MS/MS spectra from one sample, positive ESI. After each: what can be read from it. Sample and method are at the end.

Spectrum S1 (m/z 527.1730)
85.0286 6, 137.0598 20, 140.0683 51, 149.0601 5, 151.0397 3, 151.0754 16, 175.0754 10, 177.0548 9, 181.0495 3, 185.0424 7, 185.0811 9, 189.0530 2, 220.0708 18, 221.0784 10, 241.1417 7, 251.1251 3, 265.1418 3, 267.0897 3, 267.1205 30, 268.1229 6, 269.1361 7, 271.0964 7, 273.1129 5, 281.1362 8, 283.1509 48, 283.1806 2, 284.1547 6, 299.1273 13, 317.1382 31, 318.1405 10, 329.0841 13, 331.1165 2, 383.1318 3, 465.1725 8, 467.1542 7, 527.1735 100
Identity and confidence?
Best ion formula, uncertain: C22H32NaO13+. (p = 0.67). Elutes at 1.8 min.
Peak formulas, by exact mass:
  527.1735 = precursor
  465.1725 = C21H30NaO10+ (loss of CH2O3)
  331.1165 = C16H20NaO6+
  329.0841 = C12H18NaO9+
  299.1273 = C16H20NaO4+
  283.1509 = C13H24NaO5+
  281.1362 = C13H22NaO5+
  273.1129 = C16H17O4+
  271.0964 = C16H15O4+
  269.1361 = C12H22NaO5+
  267.1205 = C12H20NaO5+
  265.1418 = C13H22NaO4+
  251.1251 = C12H20NaO4+
  241.1417 = C11H22NaO4+
  221.0784 = C10H14NaO4+
  220.0708 = C10H13NaO4+•
  189.0530 = C9H10NaO3+
  185.0811 = C9H13O4+
  185.0424 = C6H10NaO5+
  181.0495 = C9H9O4+
  177.0548 = C10H9O3+
  175.0754 = C11H11O2+
  151.0754 = C9H11O2+
  151.0397 = C8H7O3+
  149.0601 = C9H9O2+
  137.0598 = C8H9O2+
  85.0286 = C4H5O2+

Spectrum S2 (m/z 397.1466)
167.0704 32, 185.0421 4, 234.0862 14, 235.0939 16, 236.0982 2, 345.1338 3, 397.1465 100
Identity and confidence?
[M+Na]+ of C17H26O9; a weak lead is Dihydrosyringin, COc1cc(CCCO)cc(OC)c1OC1OC(CO)C(O)C(O)C1O or something close to it. (p = 0.51). Elutes at 1.7 min.
Candidates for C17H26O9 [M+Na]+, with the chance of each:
  Dihydrosyringin, COc1cc(CCCO)cc(OC)c1OC1OC(CO)C(O)C(O)C1O 0.41
  none of these 0.59
Peak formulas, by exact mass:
  397.1465 = precursor
  235.0939 = C11H16NaO4+
  234.0862 = C11H15NaO4+•
  185.0421 = C6H10NaO5+
  167.0704 = C9H11O3+

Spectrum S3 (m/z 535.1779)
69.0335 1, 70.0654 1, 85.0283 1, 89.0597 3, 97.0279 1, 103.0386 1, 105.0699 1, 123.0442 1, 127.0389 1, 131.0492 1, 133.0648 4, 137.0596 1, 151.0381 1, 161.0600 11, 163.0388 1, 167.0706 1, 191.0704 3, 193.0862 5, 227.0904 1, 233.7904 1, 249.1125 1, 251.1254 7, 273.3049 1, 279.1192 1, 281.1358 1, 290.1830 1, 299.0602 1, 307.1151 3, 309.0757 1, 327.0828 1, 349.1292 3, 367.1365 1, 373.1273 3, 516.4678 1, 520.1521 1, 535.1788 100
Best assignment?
C24H32NaO12+; most likely C24H32O12 as [M+Na]+. No structure assigned. (p = 0.78). Elutes at 1.8 min.
Peak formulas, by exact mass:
  535.1788 = precursor
  520.1521 = C23H29NaO12+•
  367.1365 = C16H24NaO8+
  349.1292 = C18H21O7+
  327.0828 = C16H16NaO6+
  307.1151 = C14H20NaO6+
  281.1358 = C13H22NaO5+
  279.1192 = C13H20NaO5+
  251.1254 = C12H20NaO4+
  249.1125 = C14H17O4+
  193.0862 = C11H13O3+
  191.0704 = C11H11O3+
  167.0706 = C9H11O3+
  163.0388 = C9H7O3+
  161.0600 = C10H9O2+
  151.0381 = C8H7O3+
  137.0596 = C8H9O2+
  133.0648 = C9H9O+
  131.0492 = C9H7O+
  127.0389 = C6H7O3+
  123.0442 = C7H7O2+
  105.0699 = C8H9+
  103.0386 = C4H7O3+
  97.0279 = C5H5O2+
  89.0597 = C4H9O2+
  85.0283 = C4H5O2+
  69.0335 = C4H5O+

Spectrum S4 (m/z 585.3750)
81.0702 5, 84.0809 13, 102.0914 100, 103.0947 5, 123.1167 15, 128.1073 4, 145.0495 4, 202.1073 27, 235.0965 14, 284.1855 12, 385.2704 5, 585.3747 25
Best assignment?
Best ion formula, uncertain: C30H53N2O9+. (p = 0.69). Elutes at 1.7 min.
Candidates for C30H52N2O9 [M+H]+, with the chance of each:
  CC1(C)CC(OC(=O)CCC(=O)OC2CC(C)(C)N(CCOC(=O)CCC(=O)O)C(C)(C)C2)CC(C)(C)N1CCO (in silico) 0.10
  none of these 0.90
Peak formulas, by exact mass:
  585.3747 = precursor
  385.2704 = C20H37N2O5+
  284.1855 = C15H26NO4+
  235.0965 = C13H15O4+
  202.1073 = C9H16NO4+
  145.0495 = C6H9O4+
  128.1073 = C7H14NO+
  123.1167 = C9H15+
  102.0914 = C5H12NO+
  84.0809 = C5H10N+
  81.0702 = C6H9+

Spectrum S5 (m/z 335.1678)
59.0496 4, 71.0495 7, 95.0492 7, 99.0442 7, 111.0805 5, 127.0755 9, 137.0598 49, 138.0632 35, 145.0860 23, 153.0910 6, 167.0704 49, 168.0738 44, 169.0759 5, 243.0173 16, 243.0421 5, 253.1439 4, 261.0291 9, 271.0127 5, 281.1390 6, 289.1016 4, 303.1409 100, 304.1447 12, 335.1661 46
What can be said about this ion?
Best ion formula, uncertain: C13H28NaO8+. (p = 0.51). Elutes at 1.7 min.
Peak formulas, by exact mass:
  335.1661 = precursor
  303.1409 = C12H24NaO7+ (loss of CH4O)
  167.0704 = C9H11O3+
  153.0910 = C9H13O2+
  145.0860 = C7H13O3+
  137.0598 = C8H9O2+
  127.0755 = C7H11O2+
  111.0805 = C7H11O+
  99.0442 = C5H7O2+
  95.0492 = C6H7O+
  71.0495 = C4H7O+
  59.0496 = C3H7O+

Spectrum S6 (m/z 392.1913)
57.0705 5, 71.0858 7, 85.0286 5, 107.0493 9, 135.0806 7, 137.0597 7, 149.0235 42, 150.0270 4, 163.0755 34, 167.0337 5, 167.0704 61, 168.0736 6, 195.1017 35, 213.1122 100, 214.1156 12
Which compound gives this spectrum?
[M+NH4]+ of C17H26O9; a weak lead is Dihydrosyringin, COc1cc(CCCO)cc(OC)c1OC1OC(CO)C(O)C(O)C1O or something close to it. Likely class: Organooxygen compounds. (p = 0.62). Elutes at 1.7 min.
Candidates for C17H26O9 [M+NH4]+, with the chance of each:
  Dihydrosyringin, COc1cc(CCCO)cc(OC)c1OC1OC(CO)C(O)C(O)C1O 0.62
  none of these 0.38
Peak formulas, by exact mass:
  213.1122 = C11H17O4+
  195.1017 = C11H15O3+
  167.0704 = C9H11O3+
  167.0337 = C8H7O4+
  163.0755 = C10H11O2+
  149.0235 = C8H5O3+
  137.0597 = C8H9O2+
  135.0806 = C9H11O+
  107.0493 = C7H7O+
  85.0286 = C4H5O2+
  71.0858 = C5H11+
  57.0705 = C4H9+

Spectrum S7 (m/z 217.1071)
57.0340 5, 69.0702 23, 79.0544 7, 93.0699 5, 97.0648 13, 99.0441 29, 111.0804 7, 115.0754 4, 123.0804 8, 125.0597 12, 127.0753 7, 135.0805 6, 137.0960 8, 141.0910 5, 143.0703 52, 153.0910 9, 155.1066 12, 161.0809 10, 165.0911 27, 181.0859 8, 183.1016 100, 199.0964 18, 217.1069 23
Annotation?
Ion formula C10H17O5+; adduct and structure open. (p = 0.97). Elutes at 1.7 min.
Peak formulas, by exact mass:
  217.1069 = precursor
  199.0964 = C10H15O4+ (loss of H2O)
  181.0859 = C10H13O3+ (loss of 2 H2O)
  161.0809 = C7H13O4+ (loss of C3H4O)
  155.1066 = C9H15O2+ (loss of CH2O3)
  153.0910 = C9H13O2+ (loss of CH2O2 + H2O)
  143.0703 = C7H11O3+ (loss of C3H6O2)
  141.0910 = C8H13O2+ (loss of C2H4O3)
  137.0960 = C9H13O+ (loss of CH4O4)
  135.0805 = C9H11O+ (loss of CH6O4)
  127.0753 = C7H11O2+ (loss of C3H6O3)
  125.0597 = C7H9O2+ (loss of C3H8O3)
  123.0804 = C8H11O+ (loss of C2H6O4)
  115.0754 = C6H11O2+
  111.0804 = C7H11O+
  99.0441 = C5H7O2+
  97.0648 = C6H9O+
  93.0699 = C7H9+
  79.0544 = C6H7+
  69.0702 = C5H9+
  57.0340 = C3H5O+

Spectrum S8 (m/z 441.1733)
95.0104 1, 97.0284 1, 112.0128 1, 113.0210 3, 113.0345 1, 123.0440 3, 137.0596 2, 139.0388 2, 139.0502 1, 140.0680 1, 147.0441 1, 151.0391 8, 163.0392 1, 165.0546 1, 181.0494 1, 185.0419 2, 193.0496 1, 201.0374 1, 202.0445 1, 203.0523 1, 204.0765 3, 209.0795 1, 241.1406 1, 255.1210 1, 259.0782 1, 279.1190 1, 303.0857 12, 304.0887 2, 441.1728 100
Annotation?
Neutral losses: C6H10O5 to 279.1190. Fragments with one fitting formula: 139.0502 C6H7N2O2+, 113.0345 C4H5N2O2+. Elutes at 1.7 min.

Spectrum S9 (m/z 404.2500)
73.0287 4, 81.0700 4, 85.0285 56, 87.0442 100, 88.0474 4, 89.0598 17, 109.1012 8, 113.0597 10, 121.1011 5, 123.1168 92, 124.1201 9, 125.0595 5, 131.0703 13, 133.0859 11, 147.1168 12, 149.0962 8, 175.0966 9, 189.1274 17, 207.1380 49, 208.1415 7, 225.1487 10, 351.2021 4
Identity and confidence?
Best ion formula, uncertain: C16H38NO10+. Another ion of the same compound would help confirm this. (p = 0.59). Elutes at 1.7 min.
Peak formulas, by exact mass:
  351.2021 = C16H31O8+ (loss of 2 H2O + NH3)
  225.1487 = C13H21O3+
  207.1380 = C13H19O2+
  189.1274 = C13H17O+
  175.0966 = C8H15O4+
  149.0962 = C10H13O+
  147.1168 = C11H15+
  133.0859 = C6H13O3+
  131.0703 = C6H11O3+
  125.0595 = C7H9O2+
  123.1168 = C9H15+
  121.1011 = C9H13+
  113.0597 = C6H9O2+
  109.1012 = C8H13+
  89.0598 = C4H9O2+
  87.0442 = C4H7O2+
  85.0285 = C4H5O2+
  81.0700 = C6H9+
  73.0287 = C3H5O2+

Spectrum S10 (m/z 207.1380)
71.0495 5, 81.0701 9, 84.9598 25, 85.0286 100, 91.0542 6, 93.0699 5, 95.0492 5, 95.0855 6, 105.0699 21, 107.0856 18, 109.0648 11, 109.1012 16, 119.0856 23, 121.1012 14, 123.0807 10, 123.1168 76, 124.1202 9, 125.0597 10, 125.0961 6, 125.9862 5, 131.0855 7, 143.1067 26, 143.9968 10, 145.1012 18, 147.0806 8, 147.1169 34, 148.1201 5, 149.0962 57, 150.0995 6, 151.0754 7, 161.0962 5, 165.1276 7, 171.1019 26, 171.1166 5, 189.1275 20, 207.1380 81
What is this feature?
C13H19O2+; most likely C13H18O2 as [M+H]+. No structure assigned. (p = 0.87). Elutes at 1.8 min.
Peak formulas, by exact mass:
  207.1380 = precursor
  189.1275 = C13H17O+ (loss of H2O)
  171.1166 = C13H15+ (loss of 2 H2O)
  165.1276 = C11H17O+ (loss of C2H2O)
  161.0962 = C11H13O+ (loss of C2H6O)
  151.0754 = C9H11O2+ (loss of C4H8)
  149.0962 = C10H13O+ (loss of C3H6O)
  147.1169 = C11H15+ (loss of C2H4O2)
  147.0806 = C10H11O+ (loss of C3H8O)
  145.1012 = C11H13+ (loss of C2H6O2)
  143.1067 = C8H15O2+ (loss of C5H4)
  131.0855 = C10H11+ (loss of C3H8O2)
  125.0961 = C8H13O+ (loss of C5H6O)
  125.0597 = C7H9O2+ (loss of C6H10)
  123.1168 = C9H15+ (loss of C4H4O2)
  123.0807 = C8H11O+ (loss of C5H8O)
  121.1012 = C9H13+ (loss of C4H6O2)
  119.0856 = C9H11+ (loss of C4H8O2)
  109.1012 = C8H13+ (loss of C5H6O2)
  109.0648 = C7H9O+ (loss of C6H10O)
  107.0856 = C8H11+
  105.0699 = C8H9+
  95.0855 = C7H11+
  95.0492 = C6H7O+
  93.0699 = C7H9+
  91.0542 = C7H7+
  85.0286 = C4H5O2+
  81.0701 = C6H9+
  71.0495 = C4H7O+

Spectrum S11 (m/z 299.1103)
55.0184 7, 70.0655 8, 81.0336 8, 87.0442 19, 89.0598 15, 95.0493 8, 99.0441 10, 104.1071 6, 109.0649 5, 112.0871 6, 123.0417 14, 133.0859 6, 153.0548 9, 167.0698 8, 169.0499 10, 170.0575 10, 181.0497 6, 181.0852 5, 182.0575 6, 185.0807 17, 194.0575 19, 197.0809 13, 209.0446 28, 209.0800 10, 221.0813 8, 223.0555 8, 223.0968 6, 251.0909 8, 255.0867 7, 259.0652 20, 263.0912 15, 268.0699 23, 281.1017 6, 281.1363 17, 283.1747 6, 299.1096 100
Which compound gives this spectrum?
Fragments with one fitting formula: 104.1071 C5H14NO+, 89.0598 C4H9O2+, 87.0442 C4H7O2+, 70.0655 C4H8N+, 55.0184 C3H3O+. Commonly read as 104.1071 (choline), 89.0598 (polyethylene glycol unit), 70.0655 (proline immonium), though other structures fit. Elutes at 1.7 min.

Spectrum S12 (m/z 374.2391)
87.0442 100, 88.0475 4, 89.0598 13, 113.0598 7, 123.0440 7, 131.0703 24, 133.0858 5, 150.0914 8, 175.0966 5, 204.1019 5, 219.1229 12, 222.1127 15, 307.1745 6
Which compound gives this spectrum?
C15H36NO9+; most likely C15H32O9 as [M+NH4]+. No structure assigned. This scan alone may not settle the call. (p = 0.72). Elutes at 1.8 min.
Candidates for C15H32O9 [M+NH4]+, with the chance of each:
  1,3-bis[2-[2-(2-hydroxyethoxy)ethoxy]ethoxy]propan-2-ol, OCCOCCOCCOCC(O)COCCOCCOCCO 0.07
  OCCOCCOCCOCCOCC(O)COCCOCCO (in silico) 0.04
  none of these 0.89
Peak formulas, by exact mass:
  307.1745 = C14H27O7+ (loss of CH9NO2)
  204.1019 = C12H14NO2+
  175.0966 = C8H15O4+
  150.0914 = C9H12NO+
  133.0858 = C6H13O3+
  131.0703 = C6H11O3+
  123.0440 = C7H7O2+
  113.0598 = C6H9O2+
  89.0598 = C4H9O2+
  87.0442 = C4H7O2+

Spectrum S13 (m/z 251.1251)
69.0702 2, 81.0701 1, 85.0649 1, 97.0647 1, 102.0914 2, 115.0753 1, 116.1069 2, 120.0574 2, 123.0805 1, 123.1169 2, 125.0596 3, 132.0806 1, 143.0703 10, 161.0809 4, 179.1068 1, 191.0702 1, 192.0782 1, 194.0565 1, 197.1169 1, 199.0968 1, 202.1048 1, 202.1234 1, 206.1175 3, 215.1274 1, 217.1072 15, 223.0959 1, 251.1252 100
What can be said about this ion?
C12H20NaO4+; most likely C12H20O4 as [M+Na]+. No structure assigned. (p = 0.75). Elutes at 1.7 min.
Peak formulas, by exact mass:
  251.1252 = precursor
  215.1274 = C11H19O4+ (loss of CHNa)
  199.0968 = C10H15O4+ (loss of C2H5Na)
  197.1169 = C11H17O3+ (loss of CH3NaO)
  179.1068 = C11H15O2+ (loss of CH5NaO2)
  161.0809 = C7H13O4+ (loss of C5H7Na)
  143.0703 = C7H11O3+
  125.0596 = C7H9O2+
  123.1169 = C9H15+
  123.0805 = C8H11O+
  120.0574 = C8H8O+•
  115.0753 = C6H11O2+
  97.0647 = C6H9O+
  85.0649 = C5H9O+
  81.0701 = C6H9+
  69.0702 = C5H9+

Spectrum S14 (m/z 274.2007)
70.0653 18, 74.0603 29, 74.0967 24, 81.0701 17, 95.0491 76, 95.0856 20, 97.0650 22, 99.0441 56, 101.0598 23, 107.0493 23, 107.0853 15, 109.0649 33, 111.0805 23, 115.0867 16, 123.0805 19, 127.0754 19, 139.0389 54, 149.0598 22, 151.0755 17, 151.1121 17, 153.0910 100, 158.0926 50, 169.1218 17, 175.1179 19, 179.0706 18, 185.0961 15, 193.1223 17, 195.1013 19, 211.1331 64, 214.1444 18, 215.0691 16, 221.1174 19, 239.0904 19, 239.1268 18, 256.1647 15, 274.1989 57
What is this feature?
Ranked ion formulas (unconfirmed): C14H28NO4+ 0.21. Fragments with one fitting formula: 95.0856 C7H11+, 81.0701 C6H9+, 74.0967 C4H12N+, 74.0603 C3H8NO+, 70.0653 C4H8N+. Commonly read as 70.0653 (proline immonium), though other structures fit. Elutes at 1.7 min.

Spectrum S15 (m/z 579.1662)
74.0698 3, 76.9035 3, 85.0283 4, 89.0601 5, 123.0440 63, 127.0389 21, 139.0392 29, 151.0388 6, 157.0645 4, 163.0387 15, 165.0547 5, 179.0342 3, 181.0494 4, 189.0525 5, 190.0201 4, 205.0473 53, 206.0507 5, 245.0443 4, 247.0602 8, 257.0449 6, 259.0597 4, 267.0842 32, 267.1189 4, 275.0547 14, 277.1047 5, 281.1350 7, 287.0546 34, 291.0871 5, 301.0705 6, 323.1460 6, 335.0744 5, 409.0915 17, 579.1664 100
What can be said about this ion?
C25H32NaO14+; most likely C25H32O14 as [M+Na]+. No structure assigned. This scan alone may not settle the call. (p = 0.91). Elutes at 1.8 min.
Candidates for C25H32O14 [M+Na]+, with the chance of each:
  COc1cc(C(O)C(O)CO)ccc1OC1OC(COC(=O)c2cc(OC)c(O)c(OC)c2)C(O)C(O)C1O (in silico) 0.18
  none of these 0.82
Peak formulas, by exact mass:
  579.1664 = precursor
  409.0915 = C22H17O8+
  323.1460 = C15H24NaO6+
  301.0705 = C16H13O6+
  291.0871 = C15H15O6+
  281.1350 = C13H22NaO5+
  277.1047 = C13H18NaO5+
  275.0547 = C14H11O6+
  267.1189 = C12H20NaO5+
  267.0842 = C11H16NaO6+
  259.0597 = C14H11O5+
  257.0449 = C14H9O5+
  247.0602 = C13H11O5+
  245.0443 = C13H9O5+
  205.0473 = C9H10NaO4+
  189.0525 = C9H10NaO3+
  181.0494 = C9H9O4+
  179.0342 = C9H7O4+
  165.0547 = C9H9O3+
  163.0387 = C9H7O3+
  157.0645 = C11H9O+
  151.0388 = C8H7O3+
  139.0392 = C7H7O3+
  127.0389 = C6H7O3+
  123.0440 = C7H7O2+
  89.0601 = C4H9O2+
  85.0283 = C4H5O2+

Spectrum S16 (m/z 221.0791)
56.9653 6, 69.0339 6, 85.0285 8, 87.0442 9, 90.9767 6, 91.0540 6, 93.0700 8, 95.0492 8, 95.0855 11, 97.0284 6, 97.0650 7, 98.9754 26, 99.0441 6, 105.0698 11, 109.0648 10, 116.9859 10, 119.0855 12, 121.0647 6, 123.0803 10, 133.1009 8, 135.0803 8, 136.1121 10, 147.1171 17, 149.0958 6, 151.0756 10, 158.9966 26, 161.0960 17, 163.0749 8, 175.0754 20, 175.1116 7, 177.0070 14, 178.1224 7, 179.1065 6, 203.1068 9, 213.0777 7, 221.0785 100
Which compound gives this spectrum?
Best ion formula, uncertain: C10H14NaO4+. Elutes at 1.8 min.

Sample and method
Organism or sample type: Homo sapiens
Instrument: Q Exactive
Study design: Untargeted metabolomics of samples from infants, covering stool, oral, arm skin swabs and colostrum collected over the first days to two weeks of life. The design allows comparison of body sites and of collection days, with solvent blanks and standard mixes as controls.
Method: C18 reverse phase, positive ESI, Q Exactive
Extract: ethanol-water (9:1)
Time: day 2
Keywords: SEED, untargeted metabolomics, fecal
